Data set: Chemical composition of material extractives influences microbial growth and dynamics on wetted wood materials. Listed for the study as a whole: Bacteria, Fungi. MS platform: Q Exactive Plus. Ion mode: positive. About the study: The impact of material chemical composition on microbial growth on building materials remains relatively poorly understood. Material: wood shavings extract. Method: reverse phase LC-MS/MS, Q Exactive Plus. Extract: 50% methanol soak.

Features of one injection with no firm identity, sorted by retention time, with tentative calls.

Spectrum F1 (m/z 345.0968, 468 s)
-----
- 123.0438;100 [C7H7O2+]
- 137.0594;46 [C8H9O2+]
- 163.0386;44 [C9H7O3+ (C9H10O4 lost)]
- 147.0437;13 [C9H7O2+ (C9H10O5 lost)]
- 75.0260;11
- 286.2186;8
- 165.0545;6 [C9H9O3+ (C9H8O4 lost)]
- 285.0766;5 [C16H13O5+ (C2H4O2 lost)]
- 193.0481;4 [C10H9O4+ (C8H8O3 lost)]
- 124.0470;4
-----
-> Ion C18H17O7+, likely [M+H]+ of C18H16O7; structure open. Confidence 0.85.

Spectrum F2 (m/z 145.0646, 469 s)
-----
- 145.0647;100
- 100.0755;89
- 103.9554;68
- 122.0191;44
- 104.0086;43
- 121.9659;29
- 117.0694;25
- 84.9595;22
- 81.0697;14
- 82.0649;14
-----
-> Best ion formula, uncertain: C10H9O+. Another ion of the same compound would help confirm this. Some main peaks are unassigned, so the spectrum may be mixed.

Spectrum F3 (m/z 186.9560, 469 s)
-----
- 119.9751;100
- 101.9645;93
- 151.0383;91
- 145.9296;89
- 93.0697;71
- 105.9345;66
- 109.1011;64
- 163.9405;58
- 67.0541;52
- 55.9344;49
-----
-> Reads as iron adduct ion (FeC4H5NO4+). Confidence 0.91.

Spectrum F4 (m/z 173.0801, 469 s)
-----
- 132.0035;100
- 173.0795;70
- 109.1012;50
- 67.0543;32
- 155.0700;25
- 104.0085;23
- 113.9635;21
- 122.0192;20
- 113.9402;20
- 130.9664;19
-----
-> Best ion formula, uncertain: C8H13O4+. This scan alone may not settle the call. Some main peaks are unassigned, so the spectrum may be mixed.

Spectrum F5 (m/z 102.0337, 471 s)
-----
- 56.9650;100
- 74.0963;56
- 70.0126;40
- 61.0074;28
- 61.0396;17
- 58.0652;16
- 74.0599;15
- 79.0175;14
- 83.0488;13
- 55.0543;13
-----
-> No annotation.

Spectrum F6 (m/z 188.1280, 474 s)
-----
- 170.1172;100 [C9H16NO2+ (H2O lost)]
- 125.0959;79 [C8H13O+ (CH5NO2 lost)]
- 107.0852;77 [C8H11+ (CH7NO3 lost)]
- 152.1069;76 [C9H14NO+ (2 H2O lost)]
- 135.0802;56 [C9H11O+ (2 H2O + NH3 lost)]
- 97.1010;49 [C7H13+ (C2H5NO3 lost)]
- 153.0903;47 [C9H13O2+ (H2O + NH3 lost)]
- 173.0836;46
- 142.1225;39 [C8H16NO+ (CH2O2 lost)]
- 102.0368;35
-----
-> [M+H]+ of C9H17NO3; best candidate, uncertain: 9-amino-9-oxononanoic acid, NC(=O)CCCCCCCC(=O)O. Confidence 0.50.
Chance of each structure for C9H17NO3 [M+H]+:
9-amino-9-oxononanoic acid, NC(=O)CCCCCCCC(=O)O (0.50)
8-amino-7-oxononanoic acid, CC(N)C(=O)CCCCCC(=O)O (0.07)
8-amino-2-methyl-8-oxooctanoic acid, CC(CCCCCC(N)=O)C(=O)O (0.05)
something else (0.38)

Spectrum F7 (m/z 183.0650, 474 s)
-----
- 137.0594;100 [C8H9O2+ (CH2O2 lost)]
- 113.9634;83
- 165.0543;64 [C9H9O3+ (H2O lost)]
- 141.9584;28
- 97.9686;23
- 125.0594;12 [C7H9O2+ (C2H2O2 lost)]
- 72.9370;9
- 107.0489;7 [C7H7O+ (C2H4O3 lost)]
- 138.0628;5
- 166.0576;5
-----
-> [M+H]+ of C9H10O4; best candidate, uncertain: 3,5-Dihydroxyphenylpropionoic acid, O=C(O)CCc1cc(O)cc(O)c1. Confidence 0.58.
Chance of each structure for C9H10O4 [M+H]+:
3,5-Dihydroxyphenylpropionoic acid, O=C(O)CCc1cc(O)cc(O)c1 (0.58)
something else (0.42)

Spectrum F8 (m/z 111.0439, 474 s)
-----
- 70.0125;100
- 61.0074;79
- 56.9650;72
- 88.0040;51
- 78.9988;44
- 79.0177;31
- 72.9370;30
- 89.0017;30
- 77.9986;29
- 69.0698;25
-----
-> The ion is C6H7O2+. May be an in-source fragment. Some main peaks are unassigned, so the spectrum may be mixed.

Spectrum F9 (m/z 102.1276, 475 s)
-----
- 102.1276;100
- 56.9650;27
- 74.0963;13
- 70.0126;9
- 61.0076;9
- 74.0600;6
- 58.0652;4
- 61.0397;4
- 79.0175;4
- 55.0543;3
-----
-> The ion is C6H16N+.

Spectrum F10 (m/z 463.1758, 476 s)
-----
- 181.0492;100 [C9H9O4+]
- 137.0595;56 [C8H9O2+]
- 297.1122;37 [C18H17O4+ (C9H10O3 lost)]
- 151.0388;12 [C8H7O3+]
- 167.0704;9 [C9H11O3+]
- 265.0849;8 [C17H13O3+ (C10H14O4 lost)]
- 191.0703;8 [C11H11O3+]
- 161.0589;8 [C10H9O2+]
- 455.4771;7
- 208.0027;6
-----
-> Best ion formula, uncertain: C27H27O7+. Another ion of the same compound would help confirm this. Confidence 0.60.

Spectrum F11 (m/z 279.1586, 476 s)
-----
- 149.0230;100 [C8H5O3+ (C8H18O lost)]
- 207.0283;14
- 57.0700;7 [C4H9+]
- 150.0263;4
- 163.1113;4
- 181.1217;4
- 261.0754;3
- 209.1166;3
- 191.0338;2
- 243.0651;2
-----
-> Tentatively Dibutyl phthalate, CCCCOC(=O)c1ccccc1C(=O)OCCCC or a related isomer (C16H22O4, [M+H]+). Confidence 0.63.
Chance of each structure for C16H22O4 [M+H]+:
Dibutyl phthalate, CCCCOC(=O)c1ccccc1C(=O)OCCCC (0.26)
Octyl hydrogen phthalate, CCCCCCCCOC(=O)c1ccccc1C(=O)O (0.07)
Butyl isobutyl phthalate, CCCCOC(=O)c1ccccc1C(=O)OCC(C)C (0.06)
Diisobutyl phthalate, CC(C)COC(=O)c1ccccc1C(=O)OCC(C)C (0.05)
something else (0.56)

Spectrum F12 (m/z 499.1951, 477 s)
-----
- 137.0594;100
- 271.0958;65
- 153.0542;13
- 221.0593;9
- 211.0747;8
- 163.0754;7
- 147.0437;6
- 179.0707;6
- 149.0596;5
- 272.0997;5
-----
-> Tentative formulas, best first: C27H31O9+ 0.30.

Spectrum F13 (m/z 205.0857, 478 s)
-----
- 149.0230;100 [C8H5O3+ (C4H8 lost)]
- 145.9294;21
- 163.9397;19
- 177.0540;13 [C10H9O3+ (C2H4 lost)]
- 57.0698;12 [C4H9+ (C8H4O3 lost)]
- 178.0493;9
- 96.9605;9
- 128.9499;9
- 87.0438;8 [C4H7O2+ (C8H6O lost)]
- 177.0907;5 [C11H13O2+ (CO lost)]
-----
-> Best ion formula, uncertain: C12H13O3+. Confidence 0.87.
Chance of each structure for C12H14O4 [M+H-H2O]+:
Diethyl phthalate, CCOC(=O)c1ccccc1C(=O)OCC (0.18)
Monobutyl phthalate, CCCCOC(=O)c1ccccc1C(=O)O (0.05)
something else (0.77)

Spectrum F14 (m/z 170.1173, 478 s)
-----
- 151.0388;100
- 128.9505;96
- 107.0853;93 [C8H11+ (CH5NO2 lost)]
- 125.0593;79 [C7H9O2+ (C2H7N lost)]
- 111.0439;76 [C6H7O2+ (C3H9N lost)]
- 93.0698;68 [C7H9+ (C2H7NO2 lost)]
- 93.0331;67 [C6H5O+ (C3H11NO lost)]
- 125.0960;45 [C8H13O+ (CH3NO lost)]
- 96.9608;45
- 65.0386;44 [C5H5+ (C4H11NO2 lost)]
-----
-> The ion is C9H16NO2+. Confidence 1.00.

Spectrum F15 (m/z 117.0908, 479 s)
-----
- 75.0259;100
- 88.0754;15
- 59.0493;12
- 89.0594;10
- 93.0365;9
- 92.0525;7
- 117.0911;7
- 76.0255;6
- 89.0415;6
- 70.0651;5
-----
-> Best ion formula, uncertain: C6H13O2+. This scan alone may not settle the call. Some main peaks are unassigned, so the spectrum may be mixed.

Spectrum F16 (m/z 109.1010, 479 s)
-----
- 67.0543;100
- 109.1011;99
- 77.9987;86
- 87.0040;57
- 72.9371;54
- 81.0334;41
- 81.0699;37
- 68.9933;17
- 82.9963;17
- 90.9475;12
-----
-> Best ion formula, uncertain: C8H13+.

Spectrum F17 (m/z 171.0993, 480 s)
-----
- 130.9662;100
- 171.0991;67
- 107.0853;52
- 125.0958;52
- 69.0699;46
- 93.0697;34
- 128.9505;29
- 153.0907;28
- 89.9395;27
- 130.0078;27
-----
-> No confident match or formula.

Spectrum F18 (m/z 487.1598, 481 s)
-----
- 137.0596;100 [C8H9O2+]
- 147.0439;75 [C9H7O2+]
- 123.0439;64 [C7H7O2+]
- 163.0387;51 [C9H7O3+]
- 179.0698;40 [C10H11O3+]
- 139.0390;27 [C7H7O3+]
- 165.0548;22 [C9H9O3+]
- 119.0489;18 [C8H7O+]
- 299.0903;18 [C17H15O5+ (C8H12O5 lost)]
- 151.0389;14 [C8H7O3+]
-----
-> Ion C25H27O10+, likely [M+H]+ of C25H26O10; structure open. Confidence 0.86.

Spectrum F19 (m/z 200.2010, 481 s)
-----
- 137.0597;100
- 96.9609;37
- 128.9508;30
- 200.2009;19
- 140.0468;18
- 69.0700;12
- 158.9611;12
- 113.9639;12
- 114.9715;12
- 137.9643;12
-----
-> Best ion formula, uncertain: C12H26NO+. This scan alone may not settle the call. Some main peaks are unassigned, so the spectrum may be mixed.

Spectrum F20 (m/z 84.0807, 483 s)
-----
- 84.0806;100 [precursor]
- 55.0545;31 [C4H7+ (CH3N lost)]
- 53.0442;19
-----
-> The ion is C5H10N+. This scan alone may not settle the call. Confidence 0.98.

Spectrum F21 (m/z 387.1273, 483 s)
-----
- 207.0649;100 [C11H11O4+ (C6H12O6 lost)]
- 175.0388;48 [C10H7O3+]
- 147.0438;16 [C9H7O2+]
- 105.0335;8 [C7H5O+]
- 119.0490;7 [C8H7O+]
- 208.0679;5
- 179.0699;5 [C10H11O3+]
- 81.0333;4
- 176.0427;3
- 151.0752;1
-----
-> Likely Sinapoylhexoside, COc1cc(C=CC(=O)OC2OC(CO)C(O)C(O)C2O)cc(OC)c1O or a close isomer (C17H22O10, [M+H]+). Confidence 0.78.
Chance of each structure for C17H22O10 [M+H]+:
COc1cc(C=CC(=O)OCC2OC(O)C(O)C(O)C2O)cc(OC)c1O (0.11)
Sinapoylhexoside, COc1cc(C=CC(=O)OC2OC(CO)C(O)C(O)C2O)cc(OC)c1O (0.10)
something else (0.79)

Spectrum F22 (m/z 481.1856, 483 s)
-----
- 137.0595;100 [C8H9O2+]
- 297.1118;23 [C18H17O4+ (C9H12O4 lost)]
- 265.0856;17 [C17H13O3+]
- 285.1118;10 [C17H17O4+ (C10H12O4 lost)]
- 138.0637;4
- 271.0967;4
- 315.1228;3
- 151.0750;3
- 253.0850;3
- 298.1162;3
-----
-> Best ion formula, uncertain: C27H29O8+. Confidence 0.86.

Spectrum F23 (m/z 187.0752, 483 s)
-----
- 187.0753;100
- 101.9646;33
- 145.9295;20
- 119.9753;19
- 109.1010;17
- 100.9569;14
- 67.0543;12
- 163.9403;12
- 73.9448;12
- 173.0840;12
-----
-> The ion is C12H11O2+. Another ion of the same compound would help confirm this. Some main peaks are unassigned, so the spectrum may be mixed.

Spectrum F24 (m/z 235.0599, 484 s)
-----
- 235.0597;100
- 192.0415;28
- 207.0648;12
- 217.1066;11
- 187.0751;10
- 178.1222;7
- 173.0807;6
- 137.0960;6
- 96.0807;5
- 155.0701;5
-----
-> Ion C12H11O5+, likely [M+H]+ of C12H10O5; structure open.

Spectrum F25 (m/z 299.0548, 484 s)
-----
- 165.0181;100 [C8H5O4+ (C8H6O2 lost)]
- 299.0549;21 [precursor]
- 137.0232;13 [C7H5O3+ (C9H6O3 lost)]
- 284.0309;9
- 205.0866;4
- 166.0213;4
- 229.0504;3
- 147.8284;3
- 204.0669;2
- 205.0494;2
-----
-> Best ion formula, uncertain: C16H11O6+. Confidence 0.57.

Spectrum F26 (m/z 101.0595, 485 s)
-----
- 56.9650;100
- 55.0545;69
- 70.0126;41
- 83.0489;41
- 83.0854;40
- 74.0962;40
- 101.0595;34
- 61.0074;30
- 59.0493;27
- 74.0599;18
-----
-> The ion is C5H9O2+. May be an in-source fragment. Some main peaks are unassigned, so the spectrum may be mixed.

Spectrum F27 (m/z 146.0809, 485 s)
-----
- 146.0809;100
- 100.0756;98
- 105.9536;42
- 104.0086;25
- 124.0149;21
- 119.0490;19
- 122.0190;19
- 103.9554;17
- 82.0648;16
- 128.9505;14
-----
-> Ion C6H12NO3+, likely [M+H]+ of C6H11NO3; structure open.

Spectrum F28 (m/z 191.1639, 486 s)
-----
- 83.0490;100 [C5H7O+ (C5H16O2 lost)]
- 81.0698;41 [C6H9+ (C4H14O3 lost)]
- 175.1480;39
- 135.1166;38
- 109.1011;37 [C8H13+ (C2H10O3 lost)]
- 133.1010;37
- 119.0854;30
- 95.0854;27 [C7H11+ (C3H12O3 lost)]
- 137.0959;25
- 107.0853;22 [C8H11+ (C2H12O3 lost)]
-----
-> Best ion formula, uncertain: C10H23O3+. Confidence 0.60.

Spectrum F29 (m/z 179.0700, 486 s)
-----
- 118.0316;100
- 147.0438;97 [C9H7O2+ (CH4O lost)]
- 75.0260;87
- 105.0334;87 [C7H5O+ (C3H6O2 lost)]
- 179.0697;79 [precursor]
- 123.0437;62 [C7H7O2+ (C3H4O lost)]
- 151.0388;53 [C8H7O3+ (C2H4 lost)]
- 119.0490;48 [C8H7O+ (C2H4O2 lost)]
- 56.9650;38
- 150.0258;36
-----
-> Ion C10H11O3+, likely [M+H]+ of C10H10O3; structure open. Confidence 0.81.

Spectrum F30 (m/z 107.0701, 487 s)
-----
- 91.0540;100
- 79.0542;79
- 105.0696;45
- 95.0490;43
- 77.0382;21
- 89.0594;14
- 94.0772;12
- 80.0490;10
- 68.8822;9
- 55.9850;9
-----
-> The ion is C4H11O3+. This scan alone may not settle the call.

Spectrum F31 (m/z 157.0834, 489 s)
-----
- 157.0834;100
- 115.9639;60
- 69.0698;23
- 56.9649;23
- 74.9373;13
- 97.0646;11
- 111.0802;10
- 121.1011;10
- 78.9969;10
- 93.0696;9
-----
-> Best ion formula, uncertain: C6H14NaO3+. Another ion of the same compound would help confirm this.

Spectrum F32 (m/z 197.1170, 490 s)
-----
- 105.0334;100 [C7H5O+ (C4H12O2 lost)]
- 125.0596;69 [C7H9O2+ (C4H8O lost)]
- 179.1064;60 [C11H15O2+ (H2O lost)]
- 151.0388;53
- 197.1171;52 [precursor]
- 137.0596;50 [C8H9O2+ (C3H8O lost)]
- 153.0544;40 [C8H9O3+ (C3H8 lost)]
- 165.0545;38
- 135.1165;35 [C10H15+ (CH2O3 lost)]
- 133.0282;31
-----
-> Ion C11H17O3+, likely [M+H]+ of C11H16O3; structure open. Confidence 0.85.
Chance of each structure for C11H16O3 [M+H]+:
Loliolide, CC1(C)CC(O)CC2(C)OC(=O)C=C12 (0.44)
3-hydroxyadamantane-1-carboxylic acid, O=C(O)C12CC3CC(CC(O)(C3)C1)C2 (0.03)
something else (0.53)

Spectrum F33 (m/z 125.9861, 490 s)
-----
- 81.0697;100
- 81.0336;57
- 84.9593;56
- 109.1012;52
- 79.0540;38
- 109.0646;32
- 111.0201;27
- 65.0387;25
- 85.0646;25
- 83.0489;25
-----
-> No confident match or formula.

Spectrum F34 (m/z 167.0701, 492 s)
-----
- 167.0701;100
- 137.0596;80 [C8H9O2+ (CH2O lost)]
- 84.9596;29
- 107.0490;24 [C7H7O+ (C2H4O2 lost)]
- 121.0647;23 [C8H9O+ (CH2O2 lost)]
- 135.0439;14 [C8H7O2+ (CH4O lost)]
- 139.0753;9 [C8H11O2+ (CO lost)]
- 149.0596;9 [C9H9O2+ (H2O lost)]
- 73.0647;8
- 138.0629;5
-----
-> Ion C9H11O3+, likely [M+H]+ of C9H10O3; structure open. This scan alone may not settle the call. Confidence 0.81.
Chance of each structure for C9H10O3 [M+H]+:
COC(C(=O)O)c1ccccc1 (0.29)
Mandelic Acid, Methyl Ester, COC(=O)C(O)c1ccccc1 (0.09)
O=C(O)CC(O)c1ccccc1 (0.03)
something else (0.59)
